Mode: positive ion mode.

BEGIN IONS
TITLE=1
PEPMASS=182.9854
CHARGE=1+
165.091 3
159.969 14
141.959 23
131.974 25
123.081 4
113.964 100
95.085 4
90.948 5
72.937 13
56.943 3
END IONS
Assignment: Reads as inorganic or metal-containing ion. Estimated probability 0.80. tR 2.6 min.

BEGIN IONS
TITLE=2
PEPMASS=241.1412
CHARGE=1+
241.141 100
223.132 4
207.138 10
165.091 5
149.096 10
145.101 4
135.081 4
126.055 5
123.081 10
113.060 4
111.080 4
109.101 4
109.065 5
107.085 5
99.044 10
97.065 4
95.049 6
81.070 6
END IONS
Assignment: Not annotated. tR 2.3 min.

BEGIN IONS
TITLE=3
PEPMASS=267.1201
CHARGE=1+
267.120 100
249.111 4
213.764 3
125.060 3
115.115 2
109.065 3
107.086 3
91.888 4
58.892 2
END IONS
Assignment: Best ion formula, uncertain: C12H20NaO5+. Estimated probability 0.51. tR 2.2 min.
Structure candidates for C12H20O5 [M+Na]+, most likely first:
  Toblerol D, CCCC(O)C1OC1C(O)C1CC(C)C(=O)O1, p=0.11
  not listed, p=0.89
Peak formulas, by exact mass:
  m/z 107.086 C8H11+
  m/z 109.065 C7H9O+
  m/z 125.060 C7H9O2+
  m/z 249.111 C12H18NaO4+ (loss of H2O)
  m/z 267.120 C12H20NaO5+ (precursor)

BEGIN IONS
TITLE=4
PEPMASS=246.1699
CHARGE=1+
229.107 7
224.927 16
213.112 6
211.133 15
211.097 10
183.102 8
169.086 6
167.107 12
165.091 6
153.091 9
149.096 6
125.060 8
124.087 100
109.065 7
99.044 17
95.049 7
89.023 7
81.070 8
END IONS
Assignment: Best ion formula, uncertain: C12H24NO4+. tR 2.4 min.

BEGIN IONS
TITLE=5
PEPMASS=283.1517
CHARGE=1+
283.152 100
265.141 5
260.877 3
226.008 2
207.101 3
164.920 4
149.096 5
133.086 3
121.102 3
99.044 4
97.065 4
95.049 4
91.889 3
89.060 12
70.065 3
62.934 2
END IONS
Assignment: Precursor loses H2O to 265.141. By mass alone: 133.086 C6H13O3+, 121.102 C9H13+, 99.044 C5H7O2+, 97.065 C6H9O+, 89.060 C4H9O2+, 70.065 C4H8N+. tR 2.2 min.

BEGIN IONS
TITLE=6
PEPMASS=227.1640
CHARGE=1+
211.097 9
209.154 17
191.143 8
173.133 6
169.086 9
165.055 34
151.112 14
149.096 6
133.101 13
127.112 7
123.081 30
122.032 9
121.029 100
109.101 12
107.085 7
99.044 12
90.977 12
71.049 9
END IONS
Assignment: Likely formula C13H22O3 ([M+H]+, ion C13H23O3+). tR 2.6 min.

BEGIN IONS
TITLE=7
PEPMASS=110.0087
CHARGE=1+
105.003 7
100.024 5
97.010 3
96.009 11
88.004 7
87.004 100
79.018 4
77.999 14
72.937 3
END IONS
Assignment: Probably not a sample metabolite as such: magnesium adduct ion, MgC3H4NO2+. Estimated probability 0.94. tR 2.5 min.

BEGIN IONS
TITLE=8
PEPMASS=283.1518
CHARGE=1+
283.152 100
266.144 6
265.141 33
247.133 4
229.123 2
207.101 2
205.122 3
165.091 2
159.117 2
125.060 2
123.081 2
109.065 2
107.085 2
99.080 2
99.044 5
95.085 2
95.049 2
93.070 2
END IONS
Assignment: Likely formula C13H24O5 ([M+Na]+, ion C13H24NaO5+). A better scan would help confirm this. Estimated probability 0.78. tR 2.5 min.
Peak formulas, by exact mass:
  m/z 93.070 C7H9+
  m/z 95.049 C6H7O+
  m/z 95.085 C7H11+
  m/z 99.044 C5H7O2+
  m/z 99.080 C6H11O+
  m/z 107.085 C8H11+
  m/z 109.065 C7H9O+
  m/z 123.081 C8H11O+
  m/z 125.060 C7H9O2+
  m/z 159.117 C12H15+
  m/z 165.091 C10H13O2+
  m/z 205.122 C13H17O2+ (loss of H7NaO3)
  m/z 265.141 C13H22NaO4+ (loss of H2O)
  m/z 283.152 C13H24NaO5+ (precursor)

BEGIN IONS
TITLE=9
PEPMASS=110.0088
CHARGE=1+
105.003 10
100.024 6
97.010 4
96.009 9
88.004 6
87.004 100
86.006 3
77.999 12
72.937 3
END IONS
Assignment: Probably not a sample metabolite as such: magnesium adduct ion, MgC3H4NO2+. Estimated probability 0.94. tR 2.1 min.

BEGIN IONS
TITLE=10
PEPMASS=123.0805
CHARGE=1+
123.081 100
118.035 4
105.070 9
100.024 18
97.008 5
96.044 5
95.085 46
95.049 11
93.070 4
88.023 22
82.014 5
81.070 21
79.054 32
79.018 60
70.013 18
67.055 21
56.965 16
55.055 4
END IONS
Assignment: Likely formula C8H10O ([M+H]+, ion C8H11O+). Estimated probability 0.86. tR 2.2 min.
Peak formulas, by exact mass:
  m/z 55.055 C4H7+ (loss of C4H4O)
  m/z 67.055 C5H7+ (loss of C3H4O)
  m/z 79.018 C5H3O+ (loss of C3H8)
  m/z 79.054 C6H7+ (loss of C2H4O)
  m/z 81.070 C6H9+ (loss of C2H2O)
  m/z 93.070 C7H9+ (loss of CH2O)
  m/z 95.049 C6H7O+ (loss of C2H4)
  m/z 95.085 C7H11+ (loss of CO)
  m/z 105.070 C8H9+ (loss of H2O)
  m/z 123.081 C8H11O+ (precursor)

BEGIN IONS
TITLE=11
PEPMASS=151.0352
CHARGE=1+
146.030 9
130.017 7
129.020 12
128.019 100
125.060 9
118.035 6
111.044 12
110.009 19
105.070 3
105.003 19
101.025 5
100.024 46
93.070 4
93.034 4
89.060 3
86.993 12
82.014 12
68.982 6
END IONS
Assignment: Probably not a sample metabolite as such: magnesium adduct ion, MgC5H7N2O2+. Estimated probability 0.79. tR 2.5 min.

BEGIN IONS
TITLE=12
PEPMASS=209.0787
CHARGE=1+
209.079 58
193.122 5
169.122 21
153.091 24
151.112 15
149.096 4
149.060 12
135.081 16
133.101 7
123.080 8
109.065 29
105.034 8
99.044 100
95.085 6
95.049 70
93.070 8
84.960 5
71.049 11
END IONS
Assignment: By mass alone: 153.091 C9H13O2+, 123.080 C8H11O+, 109.065 C7H9O+, 99.044 C5H7O2+, 95.085 C7H11+, 95.049 C6H7O+, 93.070 C7H9+, 71.049 C4H7O+. tR 2.3 min.

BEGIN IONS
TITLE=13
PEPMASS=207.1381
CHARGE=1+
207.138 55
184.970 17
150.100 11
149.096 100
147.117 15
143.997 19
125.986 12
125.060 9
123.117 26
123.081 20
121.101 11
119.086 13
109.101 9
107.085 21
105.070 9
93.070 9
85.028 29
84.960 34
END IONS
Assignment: Likely formula C13H18O2 ([M+H]+, ion C13H19O2+). Estimated probability 0.85. tR 2.3 min.
Peak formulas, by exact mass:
  m/z 85.028 C4H5O2+
  m/z 93.070 C7H9+
  m/z 105.070 C8H9+
  m/z 107.085 C8H11+
  m/z 109.101 C8H13+ (loss of C5H6O2)
  m/z 119.086 C9H11+ (loss of C4H8O2)
  m/z 121.101 C9H13+ (loss of C4H6O2)
  m/z 123.081 C8H11O+ (loss of C5H8O)
  m/z 123.117 C9H15+ (loss of C4H4O2)
  m/z 125.060 C7H9O2+ (loss of C6H10)
  m/z 147.117 C11H15+ (loss of C2H4O2)
  m/z 149.096 C10H13O+ (loss of C3H6O)
  m/z 207.138 C13H19O2+ (precursor)

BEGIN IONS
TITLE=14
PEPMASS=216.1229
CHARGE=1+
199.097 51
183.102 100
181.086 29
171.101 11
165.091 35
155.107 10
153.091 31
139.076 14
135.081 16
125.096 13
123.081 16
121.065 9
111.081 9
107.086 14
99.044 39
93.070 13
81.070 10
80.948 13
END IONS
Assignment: Composition C10H18NO4+; not identified further. Estimated probability 1.00. tR 2.1 min.
Peak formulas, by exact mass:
  m/z 81.070 C6H9+
  m/z 93.070 C7H9+
  m/z 99.044 C5H7O2+
  m/z 107.086 C8H11+
  m/z 111.081 C7H11O+
  m/z 121.065 C8H9O+ (loss of C2H9NO3)
  m/z 123.081 C8H11O+ (loss of C2H7NO3)
  m/z 125.096 C8H13O+ (loss of C2H5NO3)
  m/z 135.081 C9H11O+ (loss of CH7NO3)
  m/z 139.076 C8H11O2+ (loss of C2H7NO2)
  m/z 153.091 C9H13O2+ (loss of CH5NO2)
  m/z 155.107 C9H15O2+ (loss of CH3NO2)
  m/z 171.101 C9H15O3+ (loss of CH3NO)
  m/z 181.086 C10H13O3+ (loss of H2O + NH3)
  m/z 199.097 C10H15O4+ (loss of NH3)

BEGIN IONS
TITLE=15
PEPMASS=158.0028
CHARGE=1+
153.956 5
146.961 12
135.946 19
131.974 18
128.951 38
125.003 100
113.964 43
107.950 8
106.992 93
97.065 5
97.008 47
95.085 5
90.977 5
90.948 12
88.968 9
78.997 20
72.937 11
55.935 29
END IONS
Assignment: Probably not a sample metabolite as such: iron adduct ion, FeC5H10O2+. A better scan would help confirm this. Estimated probability 0.95. tR 2.5 min.

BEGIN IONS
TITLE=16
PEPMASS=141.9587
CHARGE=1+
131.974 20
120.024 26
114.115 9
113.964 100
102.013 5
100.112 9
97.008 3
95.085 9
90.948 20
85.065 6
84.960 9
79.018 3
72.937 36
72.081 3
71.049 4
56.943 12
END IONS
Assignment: Reads as inorganic or metal-containing ion. Estimated probability 0.80. tR 2.5 min.

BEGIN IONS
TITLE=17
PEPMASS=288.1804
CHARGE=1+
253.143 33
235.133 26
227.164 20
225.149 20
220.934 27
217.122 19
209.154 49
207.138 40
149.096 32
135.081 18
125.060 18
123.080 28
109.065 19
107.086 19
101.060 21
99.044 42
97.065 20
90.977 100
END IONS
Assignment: Likely formula C14H22O5 ([M+NH4]+, ion C14H26NO5+). Estimated probability 0.81. tR 2.8 min.
Peak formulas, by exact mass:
  m/z 97.065 C6H9O+
  m/z 99.044 C5H7O2+
  m/z 101.060 C5H9O2+
  m/z 107.086 C8H11+
  m/z 109.065 C7H9O+
  m/z 123.080 C8H11O+
  m/z 125.060 C7H9O2+
  m/z 135.081 C9H11O+
  m/z 149.096 C10H13O+
  m/z 207.138 C13H19O2+ (loss of CH7NO3)
  m/z 209.154 C13H21O2+ (loss of CH5NO3)
  m/z 217.122 C14H17O2+ (loss of H9NO3)
  m/z 225.149 C13H21O3+ (loss of CH5NO2)
  m/z 227.164 C13H23O3+ (loss of CH3NO2)
  m/z 235.133 C14H19O3+ (loss of 2 H2O + NH3)
  m/z 253.143 C14H21O4+ (loss of H2O + NH3)

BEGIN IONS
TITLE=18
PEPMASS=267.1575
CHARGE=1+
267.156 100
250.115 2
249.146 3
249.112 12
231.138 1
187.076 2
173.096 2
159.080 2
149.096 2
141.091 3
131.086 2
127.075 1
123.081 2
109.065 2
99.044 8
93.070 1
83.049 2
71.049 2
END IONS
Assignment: Precursor loses H2O to 249.146, 2 H2O to 231.138. By mass alone: 149.096 C10H13O+, 141.091 C8H13O2+, 131.086 C10H11+, 127.075 C7H11O2+, 123.081 C8H11O+, 109.065 C7H9O+, 99.044 C5H7O2+, 93.070 C7H9+, 83.049 C5H7O+, 71.049 C4H7O+. tR 2.8 min.

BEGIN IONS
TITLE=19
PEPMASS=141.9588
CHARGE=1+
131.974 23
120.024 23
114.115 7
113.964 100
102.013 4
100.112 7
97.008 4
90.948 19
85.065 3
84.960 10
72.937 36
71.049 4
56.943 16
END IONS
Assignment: Reads as inorganic or metal-containing ion. Estimated probability 0.80. tR 2.4 min.

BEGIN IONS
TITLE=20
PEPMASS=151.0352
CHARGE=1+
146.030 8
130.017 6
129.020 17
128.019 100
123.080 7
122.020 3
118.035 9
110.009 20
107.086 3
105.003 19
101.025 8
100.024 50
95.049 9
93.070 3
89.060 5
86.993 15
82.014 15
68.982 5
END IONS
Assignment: Probably not a sample metabolite as such: magnesium adduct ion, MgC5H7N2O2+. Estimated probability 0.79. tR 2.3 min.

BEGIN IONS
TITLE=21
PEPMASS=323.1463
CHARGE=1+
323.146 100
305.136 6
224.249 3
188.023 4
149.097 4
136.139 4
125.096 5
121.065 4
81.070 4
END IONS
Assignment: Best ion formula, uncertain: C15H24NaO6+. Estimated probability 0.69. tR 2.5 min.
Peak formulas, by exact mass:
  m/z 81.070 C6H9+
  m/z 121.065 C8H9O+
  m/z 125.096 C8H13O+
  m/z 149.097 C10H13O+
  m/z 305.136 C15H22NaO5+ (loss of H2O)
  m/z 323.146 C15H24NaO6+ (precursor)

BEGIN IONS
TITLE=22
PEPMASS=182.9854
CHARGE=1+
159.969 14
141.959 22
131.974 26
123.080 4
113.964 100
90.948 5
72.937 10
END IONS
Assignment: Reads as inorganic or metal-containing ion. Estimated probability 0.80. tR 2.8 min.

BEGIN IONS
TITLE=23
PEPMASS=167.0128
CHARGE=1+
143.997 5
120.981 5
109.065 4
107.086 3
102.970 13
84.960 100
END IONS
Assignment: Reads as inorganic or metal-containing ion. Estimated probability 0.80. tR 2.8 min.

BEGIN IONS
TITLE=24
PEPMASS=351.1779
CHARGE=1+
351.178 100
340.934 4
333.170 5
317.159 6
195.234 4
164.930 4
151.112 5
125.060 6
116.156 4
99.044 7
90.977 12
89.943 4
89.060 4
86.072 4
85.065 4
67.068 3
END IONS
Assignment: Best ion formula, uncertain: C17H28NaO6+. Another ion of the same compound would help confirm this. tR 2.9 min.

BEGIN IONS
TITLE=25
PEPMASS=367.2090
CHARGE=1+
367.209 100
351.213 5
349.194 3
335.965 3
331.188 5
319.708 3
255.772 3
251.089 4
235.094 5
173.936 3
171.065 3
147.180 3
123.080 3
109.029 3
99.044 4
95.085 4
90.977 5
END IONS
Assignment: Best ion formula, uncertain: C18H32NaO6+. Estimated probability 0.79. tR 2.8 min.
Peak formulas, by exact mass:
  m/z 95.085 C7H11+
  m/z 99.044 C5H7O2+
  m/z 109.029 C6H5O2+
  m/z 123.080 C8H11O+
  m/z 171.065 C8H11O4+
  m/z 235.094 C11H16NaO4+
  m/z 251.089 C11H16NaO5+
  m/z 367.209 C18H32NaO6+ (precursor)

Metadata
Sample origin: Homo sapiens
Acquired on: Q Exactive
Study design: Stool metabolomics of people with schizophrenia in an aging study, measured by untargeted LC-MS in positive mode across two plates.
Method: positive mode, Q Exactive
Material: stool
Clinical group: schizophrenia
Dataset: Schizophrenia and aging study
